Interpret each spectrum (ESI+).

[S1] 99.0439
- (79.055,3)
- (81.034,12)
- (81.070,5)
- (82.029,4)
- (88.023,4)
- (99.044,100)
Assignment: C5H7O2+; most likely C5H6O2 as [M+H]+. No structure assigned. It comes off at 2.7 min.

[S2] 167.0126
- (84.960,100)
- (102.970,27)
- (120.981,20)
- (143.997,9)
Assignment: Reads as inorganic or metal-containing ion. It comes off at 2.7 min.

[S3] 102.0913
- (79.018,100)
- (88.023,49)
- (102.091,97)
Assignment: Ion formula probably C5H12NO+. Much of the strong signal is not assigned to this ion. It comes off at 2.7 min.

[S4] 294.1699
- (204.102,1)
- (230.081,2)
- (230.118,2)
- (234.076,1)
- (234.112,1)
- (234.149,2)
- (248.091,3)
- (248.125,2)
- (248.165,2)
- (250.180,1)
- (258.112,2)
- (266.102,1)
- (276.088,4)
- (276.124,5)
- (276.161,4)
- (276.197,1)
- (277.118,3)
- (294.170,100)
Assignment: Ion formula probably C16H24NO4+. It comes off at 2.7 min.

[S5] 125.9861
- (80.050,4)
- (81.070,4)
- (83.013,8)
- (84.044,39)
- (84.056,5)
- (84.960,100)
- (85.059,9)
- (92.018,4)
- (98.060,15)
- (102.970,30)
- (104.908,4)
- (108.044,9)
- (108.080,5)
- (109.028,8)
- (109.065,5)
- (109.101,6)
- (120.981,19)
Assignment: Likely calcium adduct ion: CaC3H4NO2+. It comes off at 2.7 min.

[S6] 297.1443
- (110.060,11) [C6H8NO+]
- (124.076,9) [C7H10NO+]
- (163.075,6) [C10H11O2+]
- (188.107,13) [C12H14NO+]
- (190.123,17) [C12H16NO+]
- (191.069,6) [C11H11O3+]
- (205.084,6)
- (233.129,32)
- (234.113,10) [C13H16NO3+ (loss of CH5NO2)]
- (251.104,6) [C12H15N2O4+ (loss of C2H6O)]
- (251.139,9) [C13H19N2O3+ (loss of CH2O2)]
- (252.123,9) [C13H18NO4+ (loss of CH3NO)]
- (261.122,8)
- (262.107,6) [C14H16NO4+ (loss of H2O + NH3)]
- (279.097,9)
- (279.134,30) [C14H19N2O4+ (loss of H2O)]
- (280.118,18) [C14H18NO5+ (loss of NH3)]
- (297.146,100) [precursor]
Assignment: Ion formula C14H21N2O5+; adduct and structure open. It comes off at 2.8 min.

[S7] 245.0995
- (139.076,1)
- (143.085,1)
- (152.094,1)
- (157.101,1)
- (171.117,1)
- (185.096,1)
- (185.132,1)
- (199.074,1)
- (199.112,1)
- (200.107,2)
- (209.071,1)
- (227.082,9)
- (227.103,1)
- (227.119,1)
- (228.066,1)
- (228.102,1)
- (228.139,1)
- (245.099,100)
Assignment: Ion formula C9H18NaO6+; adduct and structure open. This ion alone may not settle the call. It comes off at 2.8 min.

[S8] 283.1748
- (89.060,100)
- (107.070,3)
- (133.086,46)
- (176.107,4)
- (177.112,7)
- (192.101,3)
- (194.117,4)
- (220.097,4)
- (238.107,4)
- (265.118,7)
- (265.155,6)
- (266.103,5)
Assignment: Tentative formulas, best first: C12H27O7+ (45% of fragment height). If right, neutral C12H26O7, [M+H]+. If C12H27O7+: peaks explained: 177.112 C8H17O4+, 133.086 C6H13O3+, 89.060 C4H9O2+. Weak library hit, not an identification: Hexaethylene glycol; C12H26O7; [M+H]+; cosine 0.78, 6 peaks. It comes off at 2.8 min.

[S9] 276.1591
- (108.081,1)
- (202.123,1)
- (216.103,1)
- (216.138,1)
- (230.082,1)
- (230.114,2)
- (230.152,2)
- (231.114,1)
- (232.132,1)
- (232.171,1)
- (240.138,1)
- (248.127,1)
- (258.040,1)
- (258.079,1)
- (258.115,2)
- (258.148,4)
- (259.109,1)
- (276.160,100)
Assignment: Ion formula C16H22NO3+; adduct and structure open. It comes off at 2.8 min.

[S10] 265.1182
- (159.081,3) [C11H11O+]
- (174.091,3) [C11H12NO+ (loss of C2H5NO3)]
- (176.107,3) [C11H14NO+ (loss of C2H3NO3)]
- (192.102,6) [C11H14NO2+ (loss of C2H3NO2)]
- (203.119,3) [C12H15N2O+ (loss of CH2O3)]
- (205.100,3)
- (219.113,5) [C12H15N2O2+ (loss of CH2O2)]
- (220.096,4) [C12H14NO3+ (loss of CH3NO)]
- (220.133,4)
- (221.129,6) [C12H17N2O2+ (loss of CO2)]
- (229.099,4)
- (233.128,4)
- (234.076,5) [C12H12NO4+ (loss of CH5N)]
- (247.108,30) [C13H15N2O3+ (loss of H2O)]
- (247.144,17)
- (248.091,6) [C13H14NO4+ (loss of NH3)]
- (248.128,7)
- (265.119,100) [precursor]
Assignment: Ion formula probably C13H17N2O4+. It comes off at 2.9 min.

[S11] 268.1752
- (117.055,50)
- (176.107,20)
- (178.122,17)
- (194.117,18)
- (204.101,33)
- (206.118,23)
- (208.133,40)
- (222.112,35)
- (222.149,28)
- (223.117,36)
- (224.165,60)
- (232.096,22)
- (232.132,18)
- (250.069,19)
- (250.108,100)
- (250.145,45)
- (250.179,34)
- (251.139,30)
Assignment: Ion formula C11H26NO6+; adduct and structure open. This scan alone may not settle the call. It comes off at 2.9 min.

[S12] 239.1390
- (89.060,4)
- (107.086,2) [C8H11+]
- (109.065,2) [C7H9O+]
- (124.112,2) [C8H14N+]
- (153.066,12) [C7H9N2O2+ (loss of C5H10O)]
- (161.096,2) [C11H13O+ (loss of CH6N2O2)]
- (176.107,3) [C11H14NO+ (loss of CH5NO2)]
- (177.103,4) [C10H13N2O+ (loss of C2H6O2)]
- (179.119,4)
- (193.135,2)
- (194.117,3) [C11H16NO2+ (loss of CH3NO)]
- (195.113,5) [C10H15N2O2+ (loss of C2H4O)]
- (203.121,2)
- (221.082,2)
- (221.130,9)
- (222.058,5)
- (222.112,4) [C12H16NO3+ (loss of NH3)]
- (239.139,100) [precursor]
Assignment: C12H19N2O3+; most likely C12H18N2O3 as [M+H]+. No structure assigned. It comes off at 2.9 min.

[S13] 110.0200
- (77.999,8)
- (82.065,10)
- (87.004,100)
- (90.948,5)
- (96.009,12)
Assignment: Likely magnesium adduct ion: MgC2H4N3O+. This scan alone may not settle the call. It comes off at 3.0 min.

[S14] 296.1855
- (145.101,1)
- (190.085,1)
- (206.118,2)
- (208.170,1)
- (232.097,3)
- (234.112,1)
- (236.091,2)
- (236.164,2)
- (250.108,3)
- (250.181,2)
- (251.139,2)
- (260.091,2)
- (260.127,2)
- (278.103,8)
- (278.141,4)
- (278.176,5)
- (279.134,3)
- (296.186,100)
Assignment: Ion formula probably C16H26NO4+. It comes off at 3.0 min.

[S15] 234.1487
- (136.061,1)
- (146.096,1) [C10H12N+ (loss of C4H8O2)]
- (160.076,1) [C10H10NO+ (loss of C4H10O)]
- (160.112,1) [C11H14N+ (loss of C3H6O2)]
- (174.091,1) [C11H12NO+ (loss of C3H8O)]
- (174.127,1) [C12H16N+ (loss of C2H4O2)]
- (178.086,1) [C10H12NO2+ (loss of C4H8)]
- (188.106,2)
- (188.144,2) [C13H18N+ (loss of CH2O2)]
- (190.122,1) [C12H16NO+ (loss of C2H4O)]
- (192.102,1) [C11H14NO2+ (loss of C3H6)]
- (206.081,1)
- (206.117,1) [C12H16NO2+ (loss of C2H4)]
- (216.029,1)
- (216.102,3)
- (216.138,2) [C14H18NO+ (loss of H2O)]
- (217.098,1)
- (234.149,100) [precursor]
Assignment: Ion formula C14H20NO2+; adduct and structure open. It comes off at 3.0 min.

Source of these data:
Acquired on: Q Exactive
Sample metadata: method: C18 reverse phase, Q Exactive, positive ESI; run type: pooled QC
Dataset: Lab ETNP 2017 and 2018
MassIVE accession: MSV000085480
